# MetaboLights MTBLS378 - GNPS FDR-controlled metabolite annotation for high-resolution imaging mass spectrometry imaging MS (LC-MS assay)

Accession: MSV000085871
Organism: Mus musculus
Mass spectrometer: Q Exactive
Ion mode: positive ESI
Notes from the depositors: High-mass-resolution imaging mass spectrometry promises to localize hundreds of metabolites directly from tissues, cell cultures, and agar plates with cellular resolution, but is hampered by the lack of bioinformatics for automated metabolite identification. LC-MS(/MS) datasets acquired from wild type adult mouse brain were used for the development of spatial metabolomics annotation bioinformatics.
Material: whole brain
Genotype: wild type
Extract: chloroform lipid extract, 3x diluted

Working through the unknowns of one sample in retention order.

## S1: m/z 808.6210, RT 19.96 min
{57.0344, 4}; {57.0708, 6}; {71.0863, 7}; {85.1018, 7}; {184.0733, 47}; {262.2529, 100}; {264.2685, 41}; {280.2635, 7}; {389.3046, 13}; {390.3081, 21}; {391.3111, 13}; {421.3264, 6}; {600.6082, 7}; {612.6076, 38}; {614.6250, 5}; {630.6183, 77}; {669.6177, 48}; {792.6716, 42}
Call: Best ion formula, uncertain: C47H87NO7P+. This scan alone may not settle the call. (p = 0.84).
Assigned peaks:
  57.0708: C4H9+
  71.0863: C5H11+
  85.1018: C6H13+
  262.2529: C18H32N+
  264.2685: C18H34N+
  280.2635: C18H34NO+
  389.3046: C25H41O3+
  600.6082: C41H78NO+
  612.6076: C42H78NO+
  630.6183: C42H80NO2+
  669.6177: C45H81O3+

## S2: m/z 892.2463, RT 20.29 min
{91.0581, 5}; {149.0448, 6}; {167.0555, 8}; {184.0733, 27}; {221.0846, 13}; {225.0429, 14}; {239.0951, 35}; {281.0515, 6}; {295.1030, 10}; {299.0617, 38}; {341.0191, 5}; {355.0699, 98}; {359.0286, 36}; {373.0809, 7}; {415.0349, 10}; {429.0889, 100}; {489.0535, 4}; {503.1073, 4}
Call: Likely siloxane background ion. (p = 0.95)

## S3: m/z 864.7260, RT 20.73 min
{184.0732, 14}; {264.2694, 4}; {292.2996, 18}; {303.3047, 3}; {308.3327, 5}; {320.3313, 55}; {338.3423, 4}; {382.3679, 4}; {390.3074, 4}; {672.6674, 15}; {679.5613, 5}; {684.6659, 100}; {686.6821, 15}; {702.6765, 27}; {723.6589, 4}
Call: A weak lead: HexCer 46:3;O2, C52H97NO8, [M+H]+. (p = 0.56).
Assigned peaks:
  292.2996: C20H38N+
  320.3313: C22H42N+
  338.3423: C22H44NO+
  382.3679: C24H48NO2+
  684.6659: C46H86NO2+
  686.6821: C46H88NO2+
  702.6765: C46H88NO3+
